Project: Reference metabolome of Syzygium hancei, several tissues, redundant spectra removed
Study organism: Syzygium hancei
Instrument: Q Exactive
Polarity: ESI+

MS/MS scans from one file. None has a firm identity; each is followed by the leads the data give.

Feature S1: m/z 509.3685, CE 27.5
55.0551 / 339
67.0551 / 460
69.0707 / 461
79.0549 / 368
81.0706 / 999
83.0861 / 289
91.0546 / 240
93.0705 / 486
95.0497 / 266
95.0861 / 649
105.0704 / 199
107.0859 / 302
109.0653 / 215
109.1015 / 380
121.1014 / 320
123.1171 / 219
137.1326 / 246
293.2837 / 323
Low-mass fragments fit 137.1326 C10H17+, 123.1171 C9H15+, 121.1014 C9H13+, 109.1015 C8H13+, 109.0653 C7H9O+, 107.0859 C8H11+, 105.0704 C8H9+, 95.0861 C7H11+, 95.0497 C6H7O+, 93.0705 C7H9+, 91.0546 C7H7+, 83.0861 C6H11+. Often a marker: 91.0546 (benzyl or tropylium); isomers are possible. Formula: undetermined. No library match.

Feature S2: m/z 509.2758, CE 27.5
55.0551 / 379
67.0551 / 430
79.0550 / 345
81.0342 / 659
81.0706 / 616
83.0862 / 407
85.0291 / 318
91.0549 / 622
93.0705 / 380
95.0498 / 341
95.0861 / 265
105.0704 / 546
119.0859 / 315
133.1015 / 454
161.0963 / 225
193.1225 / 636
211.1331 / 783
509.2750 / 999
Ion formula probably C27H41O9+. (p = 0.79).
Annotated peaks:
55.0551: C4H7+
67.0551: C5H7+
79.0550: C6H7+
81.0342: C5H5O+
81.0706: C6H9+
83.0862: C6H11+
85.0291: C4H5O2+
91.0549: C7H7+
93.0705: C7H9+
95.0498: C6H7O+
95.0861: C7H11+
105.0704: C8H9+
119.0859: C9H11+
133.1015: C10H13+
161.0963: C11H13O+
193.1225: C12H17O2+
211.1331: C12H19O3+
509.2750: C27H41O9+ (precursor)

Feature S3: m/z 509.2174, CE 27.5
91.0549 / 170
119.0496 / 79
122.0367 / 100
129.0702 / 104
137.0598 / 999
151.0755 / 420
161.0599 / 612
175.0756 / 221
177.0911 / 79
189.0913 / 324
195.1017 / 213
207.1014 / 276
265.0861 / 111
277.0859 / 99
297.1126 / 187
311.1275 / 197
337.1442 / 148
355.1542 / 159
C29H33O8+; most likely C29H32O8 as [M+H]+. No structure assigned. (p = 0.82).
Annotated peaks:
91.0549: C7H7+
119.0496: C8H7O+
122.0367: C7H6O2+•
129.0702: C10H9+
137.0598: C8H9O2+
151.0755: C9H11O2+
161.0599: C10H9O2+
175.0756: C11H11O2+
177.0911: C11H13O2+
189.0913: C12H13O2+
195.1017: C11H15O3+
207.1014: C12H15O3+
265.0861: C17H13O3+
277.0859: C18H13O3+
297.1126: C18H17O4+
311.1275: C19H19O4+
337.1442: C21H21O4+
355.1542: C21H23O5+

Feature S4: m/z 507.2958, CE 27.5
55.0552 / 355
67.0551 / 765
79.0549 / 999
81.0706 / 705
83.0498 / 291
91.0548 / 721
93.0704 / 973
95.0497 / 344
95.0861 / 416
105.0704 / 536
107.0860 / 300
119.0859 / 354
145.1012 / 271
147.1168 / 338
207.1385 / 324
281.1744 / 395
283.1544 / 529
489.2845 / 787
Ion formula probably C28H43O8+. (p = 0.81).
Annotated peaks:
55.0552: C4H7+
67.0551: C5H7+
79.0549: C6H7+
81.0706: C6H9+
83.0498: C5H7O+
91.0548: C7H7+
93.0704: C7H9+
95.0497: C6H7O+
95.0861: C7H11+
105.0704: C8H9+
107.0860: C8H11+
119.0859: C9H11+
145.1012: C11H13+
147.1168: C11H15+
207.1385: C13H19O2+
281.1744: C16H25O4+
283.1544: C15H23O5+
489.2845: C28H41O7+ (H2O lost)

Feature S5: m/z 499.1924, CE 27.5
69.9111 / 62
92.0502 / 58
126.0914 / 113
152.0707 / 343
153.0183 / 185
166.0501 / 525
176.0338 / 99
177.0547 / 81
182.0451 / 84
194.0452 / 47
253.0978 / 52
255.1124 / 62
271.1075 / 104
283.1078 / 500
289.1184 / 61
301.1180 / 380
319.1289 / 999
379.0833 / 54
C22H31N2O11+; most likely C22H30N2O11 as [M+H]+. No structure assigned. (p = 0.82).
Annotated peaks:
92.0502: C6H6N+
126.0914: C7H12NO+
152.0707: C8H10NO2+
153.0183: C7H5O4+
166.0501: C8H8NO3+
176.0338: C9H6NO3+
177.0547: C10H9O3+
182.0451: C8H8NO4+
194.0452: C9H8NO4+
253.0978: C15H13N2O2+
255.1124: C15H15N2O2+
271.1075: C15H15N2O3+
289.1184: C15H17N2O4+
301.1180: C16H17N2O4+
319.1289: C16H19N2O5+

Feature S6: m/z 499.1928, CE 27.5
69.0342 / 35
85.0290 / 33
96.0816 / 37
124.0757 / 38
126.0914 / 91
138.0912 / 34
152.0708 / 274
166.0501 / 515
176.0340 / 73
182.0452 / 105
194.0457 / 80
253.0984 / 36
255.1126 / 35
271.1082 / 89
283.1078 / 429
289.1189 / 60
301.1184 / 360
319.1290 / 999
C22H31N2O11+; most likely C22H30N2O11 as [M+H]+. No structure assigned. (p = 0.84).
Annotated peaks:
126.0914: C7H12NO+
152.0708: C8H10NO2+
166.0501: C8H8NO3+
176.0340: C9H6NO3+
182.0452: C8H8NO4+
194.0457: C9H8NO4+
271.1082: C15H15N2O3+
289.1189: C15H17N2O4+
301.1184: C16H17N2O4+
319.1290: C16H19N2O5+

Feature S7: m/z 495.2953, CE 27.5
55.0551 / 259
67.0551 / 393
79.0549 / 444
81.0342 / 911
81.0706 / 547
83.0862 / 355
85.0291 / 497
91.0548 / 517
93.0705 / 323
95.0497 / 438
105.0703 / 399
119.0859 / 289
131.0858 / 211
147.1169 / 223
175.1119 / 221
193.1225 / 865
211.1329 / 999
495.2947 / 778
Ion formula probably C27H43O8+. (p = 0.83).
Annotated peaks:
55.0551: C4H7+
67.0551: C5H7+
79.0549: C6H7+
81.0342: C5H5O+
81.0706: C6H9+
83.0862: C6H11+
85.0291: C4H5O2+
91.0548: C7H7+
93.0705: C7H9+
95.0497: C6H7O+
105.0703: C8H9+
119.0859: C9H11+
131.0858: C10H11+
147.1169: C11H15+
175.1119: C12H15O+
193.1225: C12H17O2+
211.1329: C12H19O3+
495.2947: C27H43O8+ (precursor)

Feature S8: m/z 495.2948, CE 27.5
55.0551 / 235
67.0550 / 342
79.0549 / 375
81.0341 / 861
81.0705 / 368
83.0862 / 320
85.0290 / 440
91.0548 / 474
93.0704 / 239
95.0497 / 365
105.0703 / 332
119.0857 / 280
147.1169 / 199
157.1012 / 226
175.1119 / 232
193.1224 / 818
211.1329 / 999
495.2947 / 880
Ion formula probably C27H43O8+. (p = 0.83).
Annotated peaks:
55.0551: C4H7+
67.0550: C5H7+
79.0549: C6H7+
81.0341: C5H5O+
81.0705: C6H9+
83.0862: C6H11+
85.0290: C4H5O2+
91.0548: C7H7+
93.0704: C7H9+
95.0497: C6H7O+
105.0703: C8H9+
119.0857: C9H11+
147.1169: C11H15+
157.1012: C12H13+
175.1119: C12H15O+
193.1224: C12H17O2+
211.1329: C12H19O3+
495.2947: C27H43O8+ (precursor)

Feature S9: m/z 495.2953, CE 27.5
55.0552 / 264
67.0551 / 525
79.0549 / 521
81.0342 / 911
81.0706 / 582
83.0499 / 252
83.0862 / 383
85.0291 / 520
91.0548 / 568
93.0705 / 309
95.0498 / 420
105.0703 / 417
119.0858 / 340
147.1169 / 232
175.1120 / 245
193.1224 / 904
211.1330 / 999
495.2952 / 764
Ion formula probably C27H43O8+. (p = 0.83).
Annotated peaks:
55.0552: C4H7+
67.0551: C5H7+
79.0549: C6H7+
81.0342: C5H5O+
81.0706: C6H9+
83.0499: C5H7O+
83.0862: C6H11+
85.0291: C4H5O2+
91.0548: C7H7+
93.0705: C7H9+
95.0498: C6H7O+
105.0703: C8H9+
119.0858: C9H11+
147.1169: C11H15+
175.1120: C12H15O+
193.1224: C12H17O2+
211.1330: C12H19O3+
495.2952: C27H43O8+ (precursor)

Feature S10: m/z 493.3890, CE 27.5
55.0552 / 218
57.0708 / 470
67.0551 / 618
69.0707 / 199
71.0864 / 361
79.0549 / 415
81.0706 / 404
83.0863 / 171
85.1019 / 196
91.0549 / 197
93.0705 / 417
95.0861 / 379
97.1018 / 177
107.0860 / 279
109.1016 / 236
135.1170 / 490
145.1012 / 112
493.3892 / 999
Ion formula probably C30H53O5+.
Annotated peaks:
55.0552: C4H7+
57.0708: C4H9+
67.0551: C5H7+
69.0707: C5H9+
71.0864: C5H11+
79.0549: C6H7+
81.0706: C6H9+
83.0863: C6H11+
85.1019: C6H13+
91.0549: C7H7+
93.0705: C7H9+
95.0861: C7H11+
97.1018: C7H13+
107.0860: C8H11+
109.1016: C8H13+
135.1170: C10H15+
145.1012: C11H13+
493.3892: C30H53O5+ (precursor)

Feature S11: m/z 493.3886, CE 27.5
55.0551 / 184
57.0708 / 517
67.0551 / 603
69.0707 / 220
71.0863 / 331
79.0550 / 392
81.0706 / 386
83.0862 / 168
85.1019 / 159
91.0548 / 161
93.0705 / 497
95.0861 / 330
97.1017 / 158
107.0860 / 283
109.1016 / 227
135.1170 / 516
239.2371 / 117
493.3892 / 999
Ion formula probably C30H53O5+.
Annotated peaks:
55.0551: C4H7+
57.0708: C4H9+
67.0551: C5H7+
69.0707: C5H9+
71.0863: C5H11+
79.0550: C6H7+
81.0706: C6H9+
83.0862: C6H11+
85.1019: C6H13+
91.0548: C7H7+
93.0705: C7H9+
95.0861: C7H11+
97.1017: C7H13+
107.0860: C8H11+
109.1016: C8H13+
135.1170: C10H15+
239.2371: C16H31O+
493.3892: C30H53O5+ (precursor)

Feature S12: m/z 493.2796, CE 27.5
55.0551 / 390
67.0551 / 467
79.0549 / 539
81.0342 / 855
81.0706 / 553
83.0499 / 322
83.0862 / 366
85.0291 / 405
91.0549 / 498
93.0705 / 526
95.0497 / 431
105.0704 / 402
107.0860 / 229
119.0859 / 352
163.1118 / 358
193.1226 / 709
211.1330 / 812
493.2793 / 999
Ion formula probably C27H41O8+. (p = 0.81).
Annotated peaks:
55.0551: C4H7+
67.0551: C5H7+
79.0549: C6H7+
81.0342: C5H5O+
81.0706: C6H9+
83.0499: C5H7O+
83.0862: C6H11+
85.0291: C4H5O2+
91.0549: C7H7+
93.0705: C7H9+
95.0497: C6H7O+
105.0704: C8H9+
107.0860: C8H11+
119.0859: C9H11+
163.1118: C11H15O+
193.1226: C12H17O2+
211.1330: C12H19O3+
493.2793: C27H41O8+ (precursor)

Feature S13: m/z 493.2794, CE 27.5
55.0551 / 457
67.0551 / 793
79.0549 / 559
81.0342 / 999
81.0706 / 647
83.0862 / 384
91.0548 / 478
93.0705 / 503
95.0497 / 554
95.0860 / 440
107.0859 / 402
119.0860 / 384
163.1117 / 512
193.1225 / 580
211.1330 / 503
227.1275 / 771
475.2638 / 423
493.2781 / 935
Ion formula probably C27H41O8+. (p = 0.81).
Annotated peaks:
55.0551: C4H7+
67.0551: C5H7+
79.0549: C6H7+
81.0342: C5H5O+
81.0706: C6H9+
83.0862: C6H11+
91.0548: C7H7+
93.0705: C7H9+
95.0497: C6H7O+
95.0860: C7H11+
107.0859: C8H11+
119.0860: C9H11+
163.1117: C11H15O+
193.1225: C12H17O2+
211.1330: C12H19O3+
227.1275: C12H19O4+
493.2781: C27H41O8+ (precursor)

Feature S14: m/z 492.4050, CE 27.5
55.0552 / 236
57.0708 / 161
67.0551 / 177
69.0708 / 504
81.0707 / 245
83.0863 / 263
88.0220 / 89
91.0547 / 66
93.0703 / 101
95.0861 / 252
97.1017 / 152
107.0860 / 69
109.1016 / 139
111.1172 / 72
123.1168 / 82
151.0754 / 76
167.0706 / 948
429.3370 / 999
C30H54NO4+; most likely C30H50O4 as [M+NH4]+. No structure assigned. (p = 0.74).
Annotated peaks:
55.0552: C4H7+
57.0708: C4H9+
67.0551: C5H7+
69.0708: C5H9+
81.0707: C6H9+
83.0863: C6H11+
91.0547: C7H7+
93.0703: C7H9+
95.0861: C7H11+
97.1017: C7H13+
107.0860: C8H11+
109.1016: C8H13+
111.1172: C8H15+
123.1168: C9H15+
151.0754: C9H11O2+
167.0706: C9H11O3+
429.3370: C28H45O3+ (C2H9NO lost)

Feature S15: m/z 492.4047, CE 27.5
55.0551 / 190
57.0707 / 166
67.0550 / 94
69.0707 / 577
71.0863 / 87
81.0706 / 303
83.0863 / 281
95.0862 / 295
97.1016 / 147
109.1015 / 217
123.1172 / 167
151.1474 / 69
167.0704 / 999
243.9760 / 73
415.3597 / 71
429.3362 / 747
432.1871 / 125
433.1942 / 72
C30H54NO4+; most likely C30H50O4 as [M+NH4]+. No structure assigned. (p = 0.73).
Annotated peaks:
55.0551: C4H7+
57.0707: C4H9+
67.0550: C5H7+
69.0707: C5H9+
71.0863: C5H11+
81.0706: C6H9+
83.0863: C6H11+
95.0862: C7H11+
97.1016: C7H13+
109.1015: C8H13+
123.1172: C9H15+
167.0704: C9H11O3+
429.3362: C28H45O3+ (C2H9NO lost)

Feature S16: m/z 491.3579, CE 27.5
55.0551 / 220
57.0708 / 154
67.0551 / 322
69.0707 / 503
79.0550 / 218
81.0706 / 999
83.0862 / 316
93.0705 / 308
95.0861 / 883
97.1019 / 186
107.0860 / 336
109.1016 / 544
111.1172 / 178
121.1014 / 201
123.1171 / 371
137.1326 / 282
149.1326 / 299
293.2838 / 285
Low-mass fragments fit 149.1326 C11H17+, 137.1326 C10H17+, 123.1171 C9H15+, 121.1014 C9H13+, 111.1172 C8H15+, 109.1016 C8H13+, 107.0860 C8H11+, 95.0861 C7H11+, 93.0705 C7H9+. Formula: undetermined. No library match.

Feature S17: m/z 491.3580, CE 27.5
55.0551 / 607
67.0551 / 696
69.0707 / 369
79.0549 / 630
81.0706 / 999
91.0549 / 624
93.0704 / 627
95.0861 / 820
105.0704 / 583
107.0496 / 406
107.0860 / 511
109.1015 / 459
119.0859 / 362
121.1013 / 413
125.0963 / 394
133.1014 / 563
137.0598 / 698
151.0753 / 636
Low-mass fragments fit 137.0598 C8H9O2+, 133.1014 C10H13+, 125.0963 C8H13O+, 121.1013 C9H13+, 119.0859 C9H11+, 109.1015 C8H13+, 107.0860 C8H11+, 107.0496 C7H7O+, 105.0704 C8H9+, 95.0861 C7H11+, 93.0704 C7H9+, 91.0549 C7H7+. Often a marker: 91.0549 (benzyl or tropylium); isomers are possible. Formula: undetermined. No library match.

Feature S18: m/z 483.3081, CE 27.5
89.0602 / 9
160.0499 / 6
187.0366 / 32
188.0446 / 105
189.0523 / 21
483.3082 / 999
Low-mass fragments fit 89.0602 C4H9O2+. Formula candidates: C23H48O8P+ 0.49; C28H44NaO5+ 0.13. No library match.

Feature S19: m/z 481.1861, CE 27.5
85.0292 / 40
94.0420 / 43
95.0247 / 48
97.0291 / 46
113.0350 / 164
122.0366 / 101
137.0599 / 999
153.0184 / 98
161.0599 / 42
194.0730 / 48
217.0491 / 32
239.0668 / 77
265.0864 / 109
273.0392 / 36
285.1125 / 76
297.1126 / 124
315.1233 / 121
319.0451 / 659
C27H29O8+; most likely C27H28O8 as [M+H]+. No structure assigned. (p = 0.74).
Annotated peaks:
85.0292: C4H5O2+
97.0291: C5H5O2+
122.0366: C7H6O2+•
137.0599: C8H9O2+
153.0184: C7H5O4+
161.0599: C10H9O2+
265.0864: C17H13O3+
285.1125: C17H17O4+
297.1126: C18H17O4+
315.1233: C18H19O5+
319.0451: C15H11O8+

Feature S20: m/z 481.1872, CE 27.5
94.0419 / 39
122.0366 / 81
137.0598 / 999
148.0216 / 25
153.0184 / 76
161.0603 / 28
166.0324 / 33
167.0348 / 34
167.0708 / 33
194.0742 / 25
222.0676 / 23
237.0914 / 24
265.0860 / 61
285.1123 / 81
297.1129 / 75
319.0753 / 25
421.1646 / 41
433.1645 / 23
C27H29O8+; most likely C27H28O8 as [M+H]+. No structure assigned. (p = 0.74).
Annotated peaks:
137.0598: C8H9O2+
153.0184: C7H5O4+
265.0860: C17H13O3+
285.1123: C17H17O4+
297.1129: C18H17O4+
421.1646: C25H25O6+ (C2H4O2 lost)

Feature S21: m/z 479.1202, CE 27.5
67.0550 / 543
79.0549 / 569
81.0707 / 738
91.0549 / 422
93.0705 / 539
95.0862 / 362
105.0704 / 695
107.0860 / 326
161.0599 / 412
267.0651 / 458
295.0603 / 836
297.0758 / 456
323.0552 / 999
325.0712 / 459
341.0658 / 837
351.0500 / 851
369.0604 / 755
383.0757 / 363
Ion formula probably C22H23O12+. (p = 0.77).
Annotated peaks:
67.0550: C5H7+
79.0549: C6H7+
81.0707: C6H9+
91.0549: C7H7+
93.0705: C7H9+
95.0862: C7H11+
105.0704: C8H9+
107.0860: C8H11+
161.0599: C10H9O2+
267.0651: C16H11O4+
295.0603: C17H11O5+
297.0758: C17H13O5+
325.0712: C18H13O6+
341.0658: C18H13O7+
351.0500: C19H11O7+
369.0604: C19H13O8+
383.0757: C20H15O8+ (C2H8O4 lost)

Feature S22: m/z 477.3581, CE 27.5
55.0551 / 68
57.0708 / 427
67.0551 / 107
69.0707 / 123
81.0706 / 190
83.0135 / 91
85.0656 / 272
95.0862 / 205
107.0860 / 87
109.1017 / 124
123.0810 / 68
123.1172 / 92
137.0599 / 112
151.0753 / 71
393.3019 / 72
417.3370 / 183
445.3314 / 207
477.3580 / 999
Ion formula probably C29H49O5+. (p = 0.82).
Annotated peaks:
55.0551: C4H7+
57.0708: C4H9+
67.0551: C5H7+
69.0707: C5H9+
81.0706: C6H9+
83.0135: C4H3O2+
85.0656: C5H9O+
95.0862: C7H11+
107.0860: C8H11+
109.1017: C8H13+
123.0810: C8H11O+
123.1172: C9H15+
137.0599: C8H9O2+
151.0753: C9H11O2+
417.3370: C27H45O3+ (C2H4O2 lost)
445.3314: C28H45O4+ (CH4O lost)
477.3580: C29H49O5+ (precursor)

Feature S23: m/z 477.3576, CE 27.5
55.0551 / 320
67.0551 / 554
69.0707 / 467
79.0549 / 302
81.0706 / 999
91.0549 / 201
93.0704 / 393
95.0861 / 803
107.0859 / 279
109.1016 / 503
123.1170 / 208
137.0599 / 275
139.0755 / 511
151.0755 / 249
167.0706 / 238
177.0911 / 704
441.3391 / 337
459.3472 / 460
C29H49O5+; most likely C29H48O5 as [M+H]+. No structure assigned. (p = 0.76).
Candidates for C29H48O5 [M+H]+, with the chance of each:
CC1=C(C)C(=O)C(CCC(C)(O)CCCC(C)CCCC(C)CCCC(C)C(=O)O)=C(C)C1=O (0.10)
none of these (0.90)
Annotated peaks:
55.0551: C4H7+
67.0551: C5H7+
69.0707: C5H9+
79.0549: C6H7+
81.0706: C6H9+
91.0549: C7H7+
93.0704: C7H9+
95.0861: C7H11+
107.0859: C8H11+
109.1016: C8H13+
123.1170: C9H15+
137.0599: C8H9O2+
139.0755: C8H11O2+
151.0755: C9H11O2+
167.0706: C9H11O3+
177.0911: C11H13O2+
459.3472: C29H47O4+ (H2O lost)

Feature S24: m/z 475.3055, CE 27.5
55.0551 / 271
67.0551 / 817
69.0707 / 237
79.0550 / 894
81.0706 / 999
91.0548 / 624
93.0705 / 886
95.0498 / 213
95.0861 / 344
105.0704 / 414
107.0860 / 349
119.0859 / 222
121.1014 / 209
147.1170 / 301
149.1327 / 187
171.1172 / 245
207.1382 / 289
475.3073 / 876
Ion formula probably C28H43O6+. (p = 0.59).
Annotated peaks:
55.0551: C4H7+
67.0551: C5H7+
69.0707: C5H9+
79.0550: C6H7+
81.0706: C6H9+
91.0548: C7H7+
93.0705: C7H9+
95.0498: C6H7O+
95.0861: C7H11+
105.0704: C8H9+
107.0860: C8H11+
119.0859: C9H11+
121.1014: C9H13+
147.1170: C11H15+
149.1327: C11H17+
171.1172: C13H15+
207.1382: C13H19O2+
475.3073: C28H43O6+ (precursor)

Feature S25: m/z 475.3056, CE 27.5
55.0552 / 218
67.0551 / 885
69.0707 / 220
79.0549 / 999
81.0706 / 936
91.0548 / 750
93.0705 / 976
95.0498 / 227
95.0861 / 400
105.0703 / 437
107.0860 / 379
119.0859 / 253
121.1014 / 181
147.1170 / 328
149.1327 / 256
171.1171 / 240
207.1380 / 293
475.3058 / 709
Ion formula probably C28H43O6+. (p = 0.59).
Annotated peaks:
55.0552: C4H7+
67.0551: C5H7+
69.0707: C5H9+
79.0549: C6H7+
81.0706: C6H9+
91.0548: C7H7+
93.0705: C7H9+
95.0498: C6H7O+
95.0861: C7H11+
105.0703: C8H9+
107.0860: C8H11+
119.0859: C9H11+
121.1014: C9H13+
147.1170: C11H15+
149.1327: C11H17+
171.1171: C13H15+
207.1380: C13H19O2+
475.3058: C28H43O6+ (precursor)
